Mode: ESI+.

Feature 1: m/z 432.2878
87.0459 (4), 89.0618 (86), 90.0660 (3), 107.0727 (2), 131.0722 (3), 133.0887 (100), 134.0916 (5), 175.0970 (3), 177.1158 (29), 178.1183 (3), 221.1435 (5), 231.0576 (2), 249.0684 (5), 327.2036 (3), 371.2340 (3), 415.2609 (15, C24H35N2O4+ (loss of NH3)), 416.2637 (2)
Identity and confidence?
Ion formula probably C24H38N3O4+. A better scan would help confirm this. (p = 0.74). It comes off at 3.0 min.

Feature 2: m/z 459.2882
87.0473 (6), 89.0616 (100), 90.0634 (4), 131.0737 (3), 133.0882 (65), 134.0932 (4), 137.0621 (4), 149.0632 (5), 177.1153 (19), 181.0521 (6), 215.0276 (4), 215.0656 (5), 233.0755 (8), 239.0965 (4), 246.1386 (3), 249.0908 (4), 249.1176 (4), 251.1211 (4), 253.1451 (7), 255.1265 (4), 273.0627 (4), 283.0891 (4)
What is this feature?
Fragments with one fitting formula: 89.0616 C4H9O2+. Often a marker: 89.0616 (polyethylene glycol unit); isomers are possible. Formula candidates: C23H43N2O5S+ 0.13. It comes off at 3.1 min.

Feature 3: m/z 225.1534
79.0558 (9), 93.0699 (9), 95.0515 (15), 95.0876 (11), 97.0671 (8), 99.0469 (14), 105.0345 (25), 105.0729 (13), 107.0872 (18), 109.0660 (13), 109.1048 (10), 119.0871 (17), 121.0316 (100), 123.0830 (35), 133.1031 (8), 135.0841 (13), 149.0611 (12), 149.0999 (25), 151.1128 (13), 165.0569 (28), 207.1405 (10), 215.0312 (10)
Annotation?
Unknown. It comes off at 3.2 min.

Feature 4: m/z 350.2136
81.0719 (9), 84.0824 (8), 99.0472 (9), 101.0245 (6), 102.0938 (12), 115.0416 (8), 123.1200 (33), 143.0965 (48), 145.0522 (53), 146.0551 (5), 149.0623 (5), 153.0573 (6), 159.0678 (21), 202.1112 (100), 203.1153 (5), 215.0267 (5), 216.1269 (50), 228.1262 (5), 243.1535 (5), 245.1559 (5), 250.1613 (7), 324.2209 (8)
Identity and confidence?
Fragments with one fitting formula: 84.0824 C5H10N+, 81.0719 C6H9+. It comes off at 3.2 min.

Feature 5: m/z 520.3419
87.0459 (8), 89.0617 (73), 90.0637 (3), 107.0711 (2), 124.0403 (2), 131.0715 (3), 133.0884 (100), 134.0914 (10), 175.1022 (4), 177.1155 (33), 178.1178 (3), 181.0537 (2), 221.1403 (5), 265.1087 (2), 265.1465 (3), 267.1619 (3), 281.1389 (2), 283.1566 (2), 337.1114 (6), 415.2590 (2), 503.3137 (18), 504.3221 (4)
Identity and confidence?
Mass differences fit NH3 to 503.3137. Fragments with one fitting formula: 89.0617 C4H9O2+, 87.0459 C4H7O2+. Often a marker: 89.0617 (polyethylene glycol unit); isomers are possible. Formula candidates: C25H50N3O6S+ 0.18; C28H46N3O6+ 0.09. It comes off at 3.2 min.

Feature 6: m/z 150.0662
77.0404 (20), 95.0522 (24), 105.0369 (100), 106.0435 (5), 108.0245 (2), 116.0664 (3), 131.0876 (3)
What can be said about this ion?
Ion formula probably C7H8N3O+. A better scan would help confirm this. Much of the strong signal is not assigned to this ion. It comes off at 3.3 min.

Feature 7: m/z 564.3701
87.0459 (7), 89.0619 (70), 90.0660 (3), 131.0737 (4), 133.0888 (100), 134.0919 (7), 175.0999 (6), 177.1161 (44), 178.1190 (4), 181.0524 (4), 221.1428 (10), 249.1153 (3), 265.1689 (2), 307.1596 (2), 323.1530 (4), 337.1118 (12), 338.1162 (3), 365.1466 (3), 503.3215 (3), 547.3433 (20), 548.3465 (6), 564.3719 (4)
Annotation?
Mass differences fit NH3 to 547.3433. Fragments with one fitting formula: 87.0459 C4H7O2+. It comes off at 3.3 min.

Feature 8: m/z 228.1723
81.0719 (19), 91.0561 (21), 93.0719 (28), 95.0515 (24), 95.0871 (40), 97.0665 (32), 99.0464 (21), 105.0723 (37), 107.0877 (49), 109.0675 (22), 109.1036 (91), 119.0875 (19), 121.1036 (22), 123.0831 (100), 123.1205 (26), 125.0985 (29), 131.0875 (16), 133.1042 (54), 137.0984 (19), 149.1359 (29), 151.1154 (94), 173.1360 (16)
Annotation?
Fragments with one fitting formula: 95.0871 C7H11+, 93.0719 C7H9+, 81.0719 C6H9+. It comes off at 3.4 min.

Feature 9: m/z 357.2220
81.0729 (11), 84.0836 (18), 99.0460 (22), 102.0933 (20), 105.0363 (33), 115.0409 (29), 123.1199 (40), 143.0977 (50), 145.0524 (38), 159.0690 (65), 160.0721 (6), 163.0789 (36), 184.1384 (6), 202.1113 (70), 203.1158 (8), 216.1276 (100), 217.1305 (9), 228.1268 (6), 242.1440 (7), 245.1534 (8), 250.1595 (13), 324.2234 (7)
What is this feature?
Fragments with one fitting formula: 102.0933 C5H12NO+, 99.0460 C5H7O2+. It comes off at 3.5 min.

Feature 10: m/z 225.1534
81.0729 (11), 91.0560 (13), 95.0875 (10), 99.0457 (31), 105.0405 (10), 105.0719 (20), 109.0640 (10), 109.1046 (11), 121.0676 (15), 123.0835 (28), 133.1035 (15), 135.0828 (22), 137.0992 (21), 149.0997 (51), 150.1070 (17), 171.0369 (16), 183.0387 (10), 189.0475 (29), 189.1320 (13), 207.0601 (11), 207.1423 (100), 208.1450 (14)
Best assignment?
Mass differences fit H2O to 207.1423, 2 H2O to 189.1320. It comes off at 3.5 min.

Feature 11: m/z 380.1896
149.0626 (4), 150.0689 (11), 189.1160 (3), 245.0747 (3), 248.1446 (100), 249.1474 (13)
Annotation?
Mass differences fit C5H8O4 to 248.1446. Formula candidates: C20H30NO4S+ 0.52. Top candidate: [M+H]+ of C20H29NO4S. It comes off at 3.5 min.

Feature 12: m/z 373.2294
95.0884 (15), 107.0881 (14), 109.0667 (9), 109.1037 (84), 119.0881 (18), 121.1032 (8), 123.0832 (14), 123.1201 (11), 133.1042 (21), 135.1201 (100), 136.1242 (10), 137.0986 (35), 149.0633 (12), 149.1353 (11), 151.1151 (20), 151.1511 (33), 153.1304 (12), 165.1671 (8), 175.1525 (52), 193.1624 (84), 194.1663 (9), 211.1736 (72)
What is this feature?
Mass differences fit C6H10O5 to 211.1736. Fragments with one fitting formula: 121.1032 C9H13+, 109.0667 C7H9O+. It comes off at 3.6 min.

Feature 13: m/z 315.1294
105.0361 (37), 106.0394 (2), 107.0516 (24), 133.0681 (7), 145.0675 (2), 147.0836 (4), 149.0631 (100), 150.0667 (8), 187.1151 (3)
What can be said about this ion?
Formula candidates: C16H19N4OS+ 0.13. It comes off at 3.6 min.

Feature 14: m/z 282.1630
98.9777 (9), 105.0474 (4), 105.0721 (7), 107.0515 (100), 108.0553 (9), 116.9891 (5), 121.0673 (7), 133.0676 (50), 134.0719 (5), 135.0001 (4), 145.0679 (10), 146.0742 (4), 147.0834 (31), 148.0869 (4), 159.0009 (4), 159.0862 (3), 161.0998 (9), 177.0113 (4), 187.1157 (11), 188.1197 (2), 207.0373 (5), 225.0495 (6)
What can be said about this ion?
Formula candidates: C14H24N3OS+ 0.22. It comes off at 3.6 min.

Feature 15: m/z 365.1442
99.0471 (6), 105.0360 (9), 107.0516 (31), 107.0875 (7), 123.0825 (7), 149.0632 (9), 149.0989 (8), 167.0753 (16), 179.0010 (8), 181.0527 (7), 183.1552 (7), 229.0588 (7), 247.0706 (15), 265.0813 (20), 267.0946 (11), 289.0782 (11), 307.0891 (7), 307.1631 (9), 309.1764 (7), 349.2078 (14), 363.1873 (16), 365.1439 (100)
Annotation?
Fragments with one fitting formula: 123.0825 C8H11O+, 107.0875 C8H11+. It comes off at 3.7 min.

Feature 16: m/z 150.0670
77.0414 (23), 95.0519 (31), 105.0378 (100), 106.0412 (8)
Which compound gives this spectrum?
Likely formula C7H7N3O ([M+H]+, ion C7H8N3O+). Much of the strong signal is not assigned to this ion. It comes off at 3.7 min.

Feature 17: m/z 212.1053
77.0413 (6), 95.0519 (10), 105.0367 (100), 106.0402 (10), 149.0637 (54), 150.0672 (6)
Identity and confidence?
Formula candidates: C6H18N3O3S+ 0.12. It comes off at 3.7 min.

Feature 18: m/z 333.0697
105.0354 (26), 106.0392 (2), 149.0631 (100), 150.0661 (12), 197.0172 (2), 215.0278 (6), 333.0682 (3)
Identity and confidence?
Formula candidates: C16H14FN2O3S+ 0.09. It comes off at 3.9 min.

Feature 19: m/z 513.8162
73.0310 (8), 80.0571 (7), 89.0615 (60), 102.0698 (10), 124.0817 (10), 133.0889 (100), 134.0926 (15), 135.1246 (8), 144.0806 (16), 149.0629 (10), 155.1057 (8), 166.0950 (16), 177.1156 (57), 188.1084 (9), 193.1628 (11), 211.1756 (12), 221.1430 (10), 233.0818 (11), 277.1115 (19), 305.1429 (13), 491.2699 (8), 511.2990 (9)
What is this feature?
Fragments with one fitting formula: 89.0615 C4H9O2+. Often a marker: 89.0615 (polyethylene glycol unit); isomers are possible. It comes off at 3.9 min.

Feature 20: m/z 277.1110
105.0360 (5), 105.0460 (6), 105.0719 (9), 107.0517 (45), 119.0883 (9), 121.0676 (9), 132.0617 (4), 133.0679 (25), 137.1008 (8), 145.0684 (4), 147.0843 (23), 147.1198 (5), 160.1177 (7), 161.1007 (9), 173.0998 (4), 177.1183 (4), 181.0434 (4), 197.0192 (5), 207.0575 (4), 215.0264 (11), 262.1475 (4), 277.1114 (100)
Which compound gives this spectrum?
Formula candidates: C13H17N4OS+ 0.22. It comes off at 3.9 min.

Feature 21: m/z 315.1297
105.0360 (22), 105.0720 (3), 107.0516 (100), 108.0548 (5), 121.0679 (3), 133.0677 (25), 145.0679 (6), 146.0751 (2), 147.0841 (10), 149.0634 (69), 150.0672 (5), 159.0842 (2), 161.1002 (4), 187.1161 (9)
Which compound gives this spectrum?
Formula candidates: C16H19N4OS+ 0.17. It comes off at 3.9 min.

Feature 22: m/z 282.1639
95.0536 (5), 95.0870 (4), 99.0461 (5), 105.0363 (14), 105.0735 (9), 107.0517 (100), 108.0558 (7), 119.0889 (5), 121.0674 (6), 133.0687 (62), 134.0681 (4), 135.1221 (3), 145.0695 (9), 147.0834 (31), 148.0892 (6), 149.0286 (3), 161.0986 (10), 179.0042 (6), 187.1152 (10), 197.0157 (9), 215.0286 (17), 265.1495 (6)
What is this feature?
Formula candidates: C14H24N3OS+ 0.22. It comes off at 4.0 min.

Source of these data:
Organism or sample type: Homo sapiens
MS platform: maXis
Preparation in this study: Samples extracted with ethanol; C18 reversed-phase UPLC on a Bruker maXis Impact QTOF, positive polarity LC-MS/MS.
Material: oral cavity swab
Clinical group: healthy late preterm infant
Method: C18 RP-UPLC maXis Impact positive mode
